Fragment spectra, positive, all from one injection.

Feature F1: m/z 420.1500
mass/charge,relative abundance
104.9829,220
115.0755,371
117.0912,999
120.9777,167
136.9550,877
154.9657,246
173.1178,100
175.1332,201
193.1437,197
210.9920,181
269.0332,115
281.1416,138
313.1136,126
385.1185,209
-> Small ions: 173.1178 C9H17O3+, 117.0912 C6H13O2+, 115.0755 C6H11O2+. No confident formula. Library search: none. Observed at 482 s.

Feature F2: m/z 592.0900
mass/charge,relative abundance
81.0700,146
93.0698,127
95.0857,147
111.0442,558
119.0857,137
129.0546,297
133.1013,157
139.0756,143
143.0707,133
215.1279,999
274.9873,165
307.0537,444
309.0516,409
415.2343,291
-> Small ions: 143.0707 C7H11O3+, 133.1013 C10H13+, 119.0857 C9H11+, 111.0442 C6H7O2+, 95.0857 C7H11+, 93.0698 C7H9+, 81.0700 C6H9+. No confident formula. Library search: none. Observed at 630 s.

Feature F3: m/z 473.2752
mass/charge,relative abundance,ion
83.0494,120,C5H7O+
101.0599,232,C5H9O2+
111.0443,591,C6H7O2+
119.0857,32,
129.0548,357,C6H9O3+
137.0964,48,C9H13O+
147.0656,135,C6H11O4+
165.0913,63,C10H13O2+
183.1021,142,C10H15O3+
201.1125,999,C10H17O4+
255.1595,176,C14H23O4+
273.1701,152,C14H25O5+
401.2180,397,C20H33O8+ (loss of C4H8O)
473.2754,267,C24H41O9+ (precursor)
-> Tentative composition C24H41O9+. This ion alone may not settle the call. Estimated probability 0.79. Observed at 524 s.

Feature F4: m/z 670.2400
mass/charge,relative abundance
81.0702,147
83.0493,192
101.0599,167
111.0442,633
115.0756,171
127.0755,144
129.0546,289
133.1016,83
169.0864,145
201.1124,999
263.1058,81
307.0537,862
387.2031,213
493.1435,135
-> Small ions: 133.1016 C10H13+, 129.0546 C6H9O3+, 127.0755 C7H11O2+, 115.0756 C6H11O2+, 111.0442 C6H7O2+, 101.0599 C5H9O2+, 83.0493 C5H7O+, 81.0702 C6H9+. No confident formula. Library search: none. Observed at 625 s.

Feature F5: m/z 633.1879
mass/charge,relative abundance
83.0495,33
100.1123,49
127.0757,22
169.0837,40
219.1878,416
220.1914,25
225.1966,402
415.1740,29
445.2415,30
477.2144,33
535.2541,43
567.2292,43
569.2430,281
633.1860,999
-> Small ions: 127.0757 C7H11O2+, 100.1123 C6H14N+, 83.0495 C5H7O+. No confident formula. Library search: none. Observed at 509 s.

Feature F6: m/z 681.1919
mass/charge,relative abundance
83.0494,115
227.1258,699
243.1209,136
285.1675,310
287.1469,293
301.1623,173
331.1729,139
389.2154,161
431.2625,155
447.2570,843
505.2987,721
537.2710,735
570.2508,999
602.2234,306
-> Small ions: 83.0494 C5H7O+. No confident formula. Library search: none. Observed at 588 s.

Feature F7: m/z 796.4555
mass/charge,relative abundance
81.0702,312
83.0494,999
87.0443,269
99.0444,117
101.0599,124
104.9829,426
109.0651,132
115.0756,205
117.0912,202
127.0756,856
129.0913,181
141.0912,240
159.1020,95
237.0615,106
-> Small ions: 159.1020 C8H15O3+, 141.0912 C8H13O2+, 129.0913 C7H13O2+, 127.0756 C7H11O2+, 117.0912 C6H13O2+, 115.0756 C6H11O2+, 109.0651 C7H9O+, 101.0599 C5H9O2+, 99.0444 C5H7O2+, 87.0443 C4H7O2+, 83.0494 C5H7O+, 81.0702 C6H9+. No confident formula. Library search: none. Observed at 542 s.

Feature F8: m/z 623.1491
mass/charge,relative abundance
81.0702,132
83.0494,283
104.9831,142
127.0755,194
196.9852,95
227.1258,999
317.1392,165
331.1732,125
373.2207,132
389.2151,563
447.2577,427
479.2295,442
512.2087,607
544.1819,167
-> Small ions: 127.0755 C7H11O2+, 83.0494 C5H7O+, 81.0702 C6H9+. No confident formula. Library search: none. Observed at 572 s.

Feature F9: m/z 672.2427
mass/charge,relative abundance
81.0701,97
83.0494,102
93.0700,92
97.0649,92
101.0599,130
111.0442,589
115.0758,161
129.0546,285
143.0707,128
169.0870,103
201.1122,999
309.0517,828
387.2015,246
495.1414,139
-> Small ions: 143.0707 C7H11O3+, 129.0546 C6H9O3+, 115.0758 C6H11O2+, 111.0442 C6H7O2+, 101.0599 C5H9O2+, 97.0649 C6H9O+, 93.0700 C7H9+, 83.0494 C5H7O+, 81.0701 C6H9+. Candidate ion formulas, none certain: C30H43NO14P+, score 0.12. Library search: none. Observed at 624 s.

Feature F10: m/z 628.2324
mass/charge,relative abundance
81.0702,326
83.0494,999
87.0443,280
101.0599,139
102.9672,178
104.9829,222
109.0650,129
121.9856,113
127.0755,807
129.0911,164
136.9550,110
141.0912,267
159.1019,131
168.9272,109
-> Small ions: 159.1019 C8H15O3+, 141.0912 C8H13O2+, 129.0911 C7H13O2+, 127.0755 C7H11O2+, 109.0650 C7H9O+, 101.0599 C5H9O2+, 87.0443 C4H7O2+, 83.0494 C5H7O+, 81.0702 C6H9+. No confident formula. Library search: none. Observed at 488 s.

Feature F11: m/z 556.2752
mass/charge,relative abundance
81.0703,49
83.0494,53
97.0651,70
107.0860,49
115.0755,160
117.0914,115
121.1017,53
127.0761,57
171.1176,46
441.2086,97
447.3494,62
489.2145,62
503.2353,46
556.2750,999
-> Small ions: 171.1176 C13H15+, 127.0761 C7H11O2+, 121.1017 C9H13+, 117.0914 C6H13O2+, 115.0755 C6H11O2+, 107.0860 C8H11+, 97.0651 C6H9O+, 83.0494 C5H7O+, 81.0703 C6H9+. No confident formula. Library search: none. Observed at 531 s.

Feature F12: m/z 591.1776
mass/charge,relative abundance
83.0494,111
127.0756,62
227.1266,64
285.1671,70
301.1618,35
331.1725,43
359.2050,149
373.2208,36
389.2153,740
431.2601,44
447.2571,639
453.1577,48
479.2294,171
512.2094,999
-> Small ions: 127.0756 C7H11O2+, 83.0494 C5H7O+. No confident formula. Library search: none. Observed at 528 s.

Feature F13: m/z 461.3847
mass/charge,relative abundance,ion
81.0702,555,C6H9+
85.0651,999,C5H9O+
93.0703,471,C7H9+
95.0857,643,C7H11+
105.0700,449,C8H9+
107.0856,470,C8H11+
109.1016,545,C8H13+
121.1015,812,C9H13+
133.1013,478,C10H13+
145.1017,458,C11H13+
159.1172,439,C12H15+
171.1171,433,C13H15+
293.1019,481,
447.3462,441,
-> Ion C26H53O6+, likely [M+H]+ of C26H52O6; structure open. A better scan would help confirm this. Estimated probability 0.84. Observed at 554 s.
Candidates for C26H52O6 [M+H]+, with the chance of each: 2,16,17,21-tetrahydroxyhexacosanoic acid, CCCCCC(O)CCCC(O)C(O)CCCCCCCCCCCCCC(O)C(=O)O 0.09; [1,2,2,3,3-pentakis(hydroxymethyl)cycloicosyl]methanol, OCC1(CO)CCCCCCCCCCCCCCCCCC(CO)(CO)C1(CO)CO 0.03; something else 0.88

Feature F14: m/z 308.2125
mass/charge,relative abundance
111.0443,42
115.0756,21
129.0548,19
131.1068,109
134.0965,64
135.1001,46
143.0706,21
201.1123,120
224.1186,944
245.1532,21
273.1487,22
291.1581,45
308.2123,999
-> Small ions: 134.0965 C9H12N+. No confident formula. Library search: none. Observed at 489 s.

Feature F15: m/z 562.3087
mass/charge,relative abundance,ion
97.0650,68,C6H9O+
99.0806,61,C6H11O+
104.9830,452,
115.0756,375,C6H11O2+
117.0913,999,C6H13O2+
145.0144,83,C6H9S2+
161.0094,87,C6H9OS2+
163.0251,58,C6H11OS2+
175.1333,429,C9H19O3+
233.1756,148,C12H25O4+
237.0617,71,
295.1039,78,
447.3476,89,
527.2721,321,C24H47O8S2+ (loss of H2O + NH3)
-> Tentative composition C24H52NO9S2+. Estimated probability 0.68. Observed at 543 s.

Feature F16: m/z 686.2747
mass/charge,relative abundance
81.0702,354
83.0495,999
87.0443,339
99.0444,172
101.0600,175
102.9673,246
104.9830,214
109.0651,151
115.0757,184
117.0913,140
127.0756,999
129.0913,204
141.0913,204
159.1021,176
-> Small ions: 159.1021 C8H15O3+, 141.0913 C8H13O2+, 129.0913 C7H13O2+, 127.0756 C7H11O2+, 117.0913 C6H13O2+, 115.0757 C6H11O2+, 109.0651 C7H9O+, 101.0600 C5H9O2+, 99.0444 C5H7O2+, 87.0443 C4H7O2+, 83.0495 C5H7O+, 81.0702 C6H9+. No confident formula. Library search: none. Observed at 544 s.

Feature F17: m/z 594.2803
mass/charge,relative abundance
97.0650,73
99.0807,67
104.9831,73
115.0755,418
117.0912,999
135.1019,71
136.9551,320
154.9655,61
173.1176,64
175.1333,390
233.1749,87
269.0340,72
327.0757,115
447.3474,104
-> Small ions: 173.1176 C9H17O3+, 135.1019 C6H15O3+, 117.0912 C6H13O2+, 115.0755 C6H11O2+, 99.0807 C6H11O+, 97.0650 C6H9O+. No confident formula. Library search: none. Observed at 580 s.

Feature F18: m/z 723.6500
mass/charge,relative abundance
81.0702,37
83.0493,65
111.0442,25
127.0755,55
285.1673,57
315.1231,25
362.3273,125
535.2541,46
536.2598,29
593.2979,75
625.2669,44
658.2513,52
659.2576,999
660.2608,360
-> Tentative composition C45H87O6+. Some main peaks are unassigned, so the spectrum may be mixed. Observed at 566 s.

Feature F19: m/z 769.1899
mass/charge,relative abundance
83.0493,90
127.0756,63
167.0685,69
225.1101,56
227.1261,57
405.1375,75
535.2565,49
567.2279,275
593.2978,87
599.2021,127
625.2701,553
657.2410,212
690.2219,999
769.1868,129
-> Small ions: 127.0756 C7H11O2+, 83.0493 C5H7O+. No confident formula. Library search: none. Observed at 593 s.

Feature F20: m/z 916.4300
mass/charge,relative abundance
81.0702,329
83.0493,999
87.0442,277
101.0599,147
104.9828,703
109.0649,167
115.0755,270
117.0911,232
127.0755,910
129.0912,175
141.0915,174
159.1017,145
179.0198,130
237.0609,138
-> Small ions: 159.1017 C8H15O3+, 141.0915 C8H13O2+, 129.0912 C7H13O2+, 127.0755 C7H11O2+, 117.0911 C6H13O2+, 115.0755 C6H11O2+, 109.0649 C7H9O+, 101.0599 C5H9O2+, 87.0442 C4H7O2+, 83.0493 C5H7O+, 81.0702 C6H9+. No confident formula. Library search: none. Observed at 597 s.

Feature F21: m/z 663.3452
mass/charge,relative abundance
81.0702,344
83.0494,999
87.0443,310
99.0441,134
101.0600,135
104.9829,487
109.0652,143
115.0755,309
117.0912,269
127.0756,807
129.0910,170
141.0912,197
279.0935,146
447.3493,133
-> Small ions: 141.0912 C8H13O2+, 129.0910 C7H13O2+, 127.0756 C7H11O2+, 117.0912 C6H13O2+, 115.0755 C6H11O2+, 109.0652 C7H9O+, 101.0600 C5H9O2+, 99.0441 C5H7O2+, 87.0443 C4H7O2+, 83.0494 C5H7O+, 81.0702 C6H9+. No confident formula. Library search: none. Observed at 501 s.

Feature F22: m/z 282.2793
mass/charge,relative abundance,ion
81.0701,335,C6H9+
83.0857,577,C6H11+ (loss of C12H25NO)
95.0857,367,C7H11+ (loss of C11H25NO)
97.1013,582,C7H13+ (loss of C11H23NO)
107.0857,218,C8H11+ (loss of C10H25NO)
109.1013,228,C8H13+ (loss of C10H23NO)
111.1169,276,C8H15+ (loss of C10H21NO)
114.0915,207,C6H12NO+ (loss of C12H24)
121.1013,282,C9H13+ (loss of C9H23NO)
135.1169,317,C10H15+ (loss of C8H21NO)
149.1327,243,C11H17+ (loss of C7H19NO)
247.2422,442,C18H31+ (loss of H2O + NH3)
265.2528,386,C18H33O+ (loss of NH3)
282.2785,999,C18H36NO+ (precursor)
-> Tentatively the lipid FA 18:1 amide (C18H35NO, [M+H]+). Estimated probability 0.52. Observed at 611 s.

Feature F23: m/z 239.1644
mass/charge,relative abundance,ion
95.0856,307,C7H11+ (loss of C7H12O3)
97.0650,286,C6H9O+ (loss of C8H14O2)
105.0336,378,C7H5O+ (loss of C7H18O2)
105.0701,297,C8H9+ (loss of C6H14O3)
119.0856,461,C9H11+ (loss of C5H12O3)
133.1014,456,C10H13+ (loss of C4H10O3)
161.0962,371,C11H13O+ (loss of C3H10O2)
163.0758,385,
165.0915,386,C10H13O2+ (loss of C4H10O)
179.1068,503,C11H15O2+ (loss of C3H8O)
193.1590,855,C13H21O+ (loss of CH2O2)
207.1020,515,
221.1538,999,C14H21O2+ (loss of H2O)
239.1641,669,C14H23O3+ (precursor)
-> Ion C14H23O3+, likely [M+H]+ of C14H22O3; structure open. Estimated probability 0.87. Observed at 481 s.

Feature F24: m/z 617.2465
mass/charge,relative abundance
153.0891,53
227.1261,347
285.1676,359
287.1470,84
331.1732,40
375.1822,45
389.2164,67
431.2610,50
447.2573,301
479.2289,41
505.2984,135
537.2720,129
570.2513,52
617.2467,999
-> No confident formula. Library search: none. Observed at 521 s.

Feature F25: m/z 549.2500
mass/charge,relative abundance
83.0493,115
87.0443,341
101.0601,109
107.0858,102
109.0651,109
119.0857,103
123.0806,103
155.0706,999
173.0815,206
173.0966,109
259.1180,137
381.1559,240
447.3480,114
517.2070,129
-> Candidate ion formulas, none certain: C32H37O8+, score 0.51. Assuming C32H37O8+: fragments: 381.1559 C19H25O8+, 259.1180 C12H19O6+, 173.0966 C12H13O+, 173.0815 C8H13O4+, 155.0706 C8H11O3+, 123.0806 C8H11O+, 119.0857 C9H11+, 109.0651 C7H9O+, 107.0858 C8H11+, 101.0601 C5H9O2+, 87.0443 C4H7O2+, 83.0493 C5H7O+. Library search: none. Observed at 558 s.

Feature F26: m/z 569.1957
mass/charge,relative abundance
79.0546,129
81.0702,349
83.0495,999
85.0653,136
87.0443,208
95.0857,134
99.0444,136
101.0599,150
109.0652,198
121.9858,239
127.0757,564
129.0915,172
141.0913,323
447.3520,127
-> Small ions: 141.0913 C8H13O2+, 129.0915 C7H13O2+, 127.0757 C7H11O2+, 109.0652 C7H9O+, 101.0599 C5H9O2+, 99.0444 C5H7O2+, 95.0857 C7H11+, 87.0443 C4H7O2+, 85.0653 C5H9O+, 83.0495 C5H7O+, 81.0702 C6H9+, 79.0546 C6H7+. Candidate ion formulas, none certain: C37H29O6+, score 0.32. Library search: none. Observed at 532 s.

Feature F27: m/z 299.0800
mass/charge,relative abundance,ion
77.0155,53,C3H6Cl+
81.0700,24,
83.0494,153,C5H7O+
101.0598,512,C5H9O2+ (loss of C8H7ClN2O2)
111.0442,972,C6H7O2+ (loss of C7H9ClN2O2)
119.0855,24,
129.0547,999,C6H9O3+ (loss of C7H7ClN2O)
147.0208,36,
147.0654,201,C6H11O4+ (loss of C7H5ClN2)
147.1173,23,
177.0674,28,
205.0629,78,C9H14ClO3+ (loss of C4H2N2O)
223.0736,268,
258.2793,62,
-> Tentative composition C13H16ClN2O4+. Estimated probability 0.56. Observed at 598 s.

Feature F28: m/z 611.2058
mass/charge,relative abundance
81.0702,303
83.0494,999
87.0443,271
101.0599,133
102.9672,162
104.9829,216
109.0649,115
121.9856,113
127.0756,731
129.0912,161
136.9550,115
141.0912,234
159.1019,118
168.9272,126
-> Small ions: 159.1019 C8H15O3+, 141.0912 C8H13O2+, 129.0912 C7H13O2+, 127.0756 C7H11O2+, 109.0649 C7H9O+, 101.0599 C5H9O2+, 87.0443 C4H7O2+, 83.0494 C5H7O+, 81.0702 C6H9+. No confident formula. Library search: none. Observed at 488 s.

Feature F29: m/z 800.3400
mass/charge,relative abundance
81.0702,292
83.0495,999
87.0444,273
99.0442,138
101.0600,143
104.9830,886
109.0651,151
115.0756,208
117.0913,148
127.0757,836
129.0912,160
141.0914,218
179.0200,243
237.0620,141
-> Small ions: 141.0914 C8H13O2+, 129.0912 C7H13O2+, 127.0757 C7H11O2+, 117.0913 C6H13O2+, 115.0756 C6H11O2+, 109.0651 C7H9O+, 101.0600 C5H9O2+, 99.0442 C5H7O2+, 87.0444 C4H7O2+, 83.0495 C5H7O+, 81.0702 C6H9+. No confident formula. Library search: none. Observed at 552 s.

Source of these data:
Source given for the study: environmental samples
Acquired on: Q Exactive
Study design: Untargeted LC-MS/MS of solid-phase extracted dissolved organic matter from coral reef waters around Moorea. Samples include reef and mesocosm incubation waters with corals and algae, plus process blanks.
Extract: solid-phase extraction (PPL)
Setting: coral reef, Moorea
Material: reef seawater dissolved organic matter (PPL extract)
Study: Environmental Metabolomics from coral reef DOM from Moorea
